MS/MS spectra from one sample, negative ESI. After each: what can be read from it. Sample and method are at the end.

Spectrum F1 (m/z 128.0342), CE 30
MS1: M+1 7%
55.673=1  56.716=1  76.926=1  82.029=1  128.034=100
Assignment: Composition C5H6NO3-; not identified further. This scan alone may not settle the call. Retention time: 343 s.

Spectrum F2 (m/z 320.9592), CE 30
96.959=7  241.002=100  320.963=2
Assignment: Composition C6H9O11S2-; not identified further. This scan alone may not settle the call. Retention time: 344 s.

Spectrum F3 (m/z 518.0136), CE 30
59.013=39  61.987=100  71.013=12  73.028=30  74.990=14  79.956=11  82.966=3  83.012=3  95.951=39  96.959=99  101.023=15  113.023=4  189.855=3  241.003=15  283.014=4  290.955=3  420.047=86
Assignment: By mass alone: 101.023 C4H5O3-, 73.028 C3H5O2-, 71.013 C3H3O2-, 59.013 C2H3O2-. No confident formula. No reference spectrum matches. Retention time: 345 s.

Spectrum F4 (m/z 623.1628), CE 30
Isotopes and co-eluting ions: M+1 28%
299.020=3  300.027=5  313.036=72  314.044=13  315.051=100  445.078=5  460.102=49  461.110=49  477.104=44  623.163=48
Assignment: Likely formula C28H32O16 ([M-H]-, ion C28H31O16-). Class: Flavonoids. (p = 1.00). Retention time: 347 s.
Assigned peaks: 313.036 C9H13O12-; 315.051 C9H15O12-; 445.078 C14H21O16-; 623.163 C28H31O16- precursor
Candidates for C28H32O16 [M-H]-, with the chance of each: COc1cc(-c2oc3cc(OC4OC(C)C(O)C(O)C4O)cc(O)c3c(=O)c2OC2OC(CO)C(O)C(O)C2O)ccc1O 24%; something else 76%

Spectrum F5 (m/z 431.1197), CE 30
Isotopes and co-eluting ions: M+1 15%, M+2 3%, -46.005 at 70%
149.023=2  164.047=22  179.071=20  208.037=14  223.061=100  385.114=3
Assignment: Composition C18H23O12-; not identified further. Retention time: 348 s.

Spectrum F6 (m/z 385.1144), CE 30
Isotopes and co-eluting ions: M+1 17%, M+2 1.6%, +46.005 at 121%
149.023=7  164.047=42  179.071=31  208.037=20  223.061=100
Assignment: Tentatively Sinapic acid O-glucoside, COc1cc(C=CC(=O)O)cc(OC)c1OC1OC(CO)C(O)C(O)C1O or a related isomer (C17H22O10, [M-H]-). (p = 0.53). Retention time: 348 s.
Assigned peaks: 149.023 C8H5O3-; 179.071 C10H11O3-; 223.061 C11H11O5-
Candidates for C17H22O10 [M-H]-, with the chance of each: Sinapic acid O-glucoside, COc1cc(C=CC(=O)O)cc(OC)c1OC1OC(CO)C(O)C(O)C1O 30%; Sinapoylhexoside, COc1cc(C=CC(=O)OC2OC(CO)C(O)C(O)C2O)cc(OC)c1O 16%; something else 54%

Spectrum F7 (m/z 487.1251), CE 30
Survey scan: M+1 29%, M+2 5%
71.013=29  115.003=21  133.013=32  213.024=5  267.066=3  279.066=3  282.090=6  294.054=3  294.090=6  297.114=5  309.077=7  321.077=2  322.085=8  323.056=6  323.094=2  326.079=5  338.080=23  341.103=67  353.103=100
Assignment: Composition C24H23O11-; not identified further. Retention time: 349 s.

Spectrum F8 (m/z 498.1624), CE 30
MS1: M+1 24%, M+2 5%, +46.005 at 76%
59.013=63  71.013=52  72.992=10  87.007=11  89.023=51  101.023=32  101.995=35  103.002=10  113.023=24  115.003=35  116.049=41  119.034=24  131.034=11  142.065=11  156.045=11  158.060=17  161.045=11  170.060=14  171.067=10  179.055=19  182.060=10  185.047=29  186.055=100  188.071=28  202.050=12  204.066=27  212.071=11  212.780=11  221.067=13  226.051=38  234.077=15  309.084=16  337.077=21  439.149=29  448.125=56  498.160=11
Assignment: Likely formula C22H29NO12 ([M-H]-, ion C22H28NO12-). (p = 0.84). Retention time: 349 s.
Assigned peaks: 59.013 C2H3O2-; 71.013 C3H3O2-; 72.992 C2HO3-; 87.007 C3H3O3-; 89.023 C3H5O3-; 101.023 C4H5O3-; 103.002 C3H3O4-; 113.023 C5H5O3-; 115.003 C4H3O4-; 116.049 C8H6N-; 119.034 C4H7O4-; 131.034 C5H7O4-; 142.065 C10H8N-; 156.045 C10H6NO-; 158.060 C10H8NO-; 161.045 C6H9O5-; 170.060 C11H8NO-; 179.055 C6H11O6-; 182.060 C12H8NO-; 186.055 C11H8NO2-; 188.071 C11H10NO2-; 202.050 C11H8NO3-; 204.066 C11H10NO3-; 212.071 C13H10NO2-; 234.077 C12H12NO4-; 498.160 C22H28NO12- precursor
Candidates for C22H29NO12 [M-H]-, with the chance of each: COn1cc(CC2(O)C(=O)OC(C(CO)OC3OC(CO)C(O)C(O)C3O)C2O)c2ccccc21 14%; O=C1OC(C(OC2OC(CO)C(O)C(O)C2O)C(O)CO)C(O)C1(O)Cc1c[nH]c2ccccc12 (in silico) 4%; something else 82%

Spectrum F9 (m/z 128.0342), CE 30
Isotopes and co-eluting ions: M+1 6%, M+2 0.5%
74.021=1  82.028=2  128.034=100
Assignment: Tentative composition C5H6NO3-. This scan alone may not settle the call. (p = 0.90). Retention time: 350 s.
Assigned peaks: 82.028 C4H4NO-; 128.034 C5H6NO3- precursor

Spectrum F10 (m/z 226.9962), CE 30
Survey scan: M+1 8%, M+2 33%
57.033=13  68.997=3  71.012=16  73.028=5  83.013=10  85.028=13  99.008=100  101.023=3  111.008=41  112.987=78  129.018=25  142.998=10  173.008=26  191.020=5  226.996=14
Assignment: Likely formula C6H9ClO7 ([M-H]-, ion C6H8ClO7-). (p = 0.81). Retention time: 351 s.
Assigned peaks: 57.033 C3H5O-; 71.012 C3H3O2-; 73.028 C3H5O2-; 83.013 C4H3O2-; 85.028 C4H5O2-; 99.008 C4H3O3-; 111.008 C5H3O3-; 112.987 C4HO4-; 129.018 C5H5O4-; 142.998 C5H3O5-; 173.008 C6H5O6-; 226.996 C6H8ClO7- precursor
Candidates, with the chance of each: O=C1OC(C(O)CO)C2(O)OC12O as [M+Cl]- 8%; 5-[(1S)-1,2-dihydroxyethyl]-4-hydroperoxyoxolane-2,3-dione, O=C1OC(C(O)CO)C(OO)C1=O as [M+Cl]- 7%; 5-[(1S)-1,2-dihydroxyethyl]-3,3-dihydroxyoxolane-2,4-dione, O=C1OC(C(O)CO)C(=O)C1(O)O as [M+Cl]- 6%; O=C(O)C(O)C(O)C(Cl)C(O)C(=O)O as [M-H]- (in silico) 4%; something else 75%

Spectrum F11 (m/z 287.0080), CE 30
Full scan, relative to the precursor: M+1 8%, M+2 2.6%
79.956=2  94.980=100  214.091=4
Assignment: Likely formula C6H10O8S ([M+HCOO]-, ion C7H11O10S-). Another ion of the same compound would help confirm this. (p = 0.88). Retention time: 352 s.
Assigned peaks: 94.980 CH3O3S-

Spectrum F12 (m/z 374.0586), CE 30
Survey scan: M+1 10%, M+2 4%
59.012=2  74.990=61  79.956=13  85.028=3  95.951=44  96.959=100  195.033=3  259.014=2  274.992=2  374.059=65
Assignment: Formula candidates: C11H20NO9S2- 0.43. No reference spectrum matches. Retention time: 352 s.

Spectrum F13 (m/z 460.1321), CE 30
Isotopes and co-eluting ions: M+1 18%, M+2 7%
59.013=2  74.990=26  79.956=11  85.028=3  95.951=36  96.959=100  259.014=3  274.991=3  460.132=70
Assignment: No confident formula. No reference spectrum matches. Retention time: 353 s.

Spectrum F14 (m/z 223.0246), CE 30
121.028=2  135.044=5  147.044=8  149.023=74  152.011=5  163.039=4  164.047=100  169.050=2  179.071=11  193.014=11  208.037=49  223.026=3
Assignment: Likely formula C10H8O6 ([M-H]-, ion C10H7O6-). Much of the strong signal is not assigned to this ion. The spectrum may be mixed. Retention time: 353 s.

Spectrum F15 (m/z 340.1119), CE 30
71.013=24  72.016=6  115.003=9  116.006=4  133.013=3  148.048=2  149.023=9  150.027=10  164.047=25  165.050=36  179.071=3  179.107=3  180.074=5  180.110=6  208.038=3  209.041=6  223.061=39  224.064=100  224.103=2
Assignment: Tentative composition C16H19O8-. What was isolated is the M+1 isotope of that ion. The spectrum may be mixed. Retention time: 353 s.

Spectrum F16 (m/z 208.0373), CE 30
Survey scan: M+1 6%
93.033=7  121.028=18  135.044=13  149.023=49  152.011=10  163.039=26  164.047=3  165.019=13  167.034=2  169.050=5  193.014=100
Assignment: Formula candidates: C6H11NO5P- 0.61. If right, neutral C6H12NO5P, [M-H]-. Under C6H11NO5P-: peaks explained: 152.011 C3H7NO4P-, 93.033 C6H5O-. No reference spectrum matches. Retention time: 355 s.

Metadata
Organism: Arabidopsis thaliana
Mass spectrometer: Thermo Q Exactive HF hybrid Orbitrap
Preparation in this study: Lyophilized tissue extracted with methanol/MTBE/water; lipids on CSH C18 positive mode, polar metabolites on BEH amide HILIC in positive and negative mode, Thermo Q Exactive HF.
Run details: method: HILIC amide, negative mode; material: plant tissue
Data set: Arabidopsis Nit1 knockout metabolomics
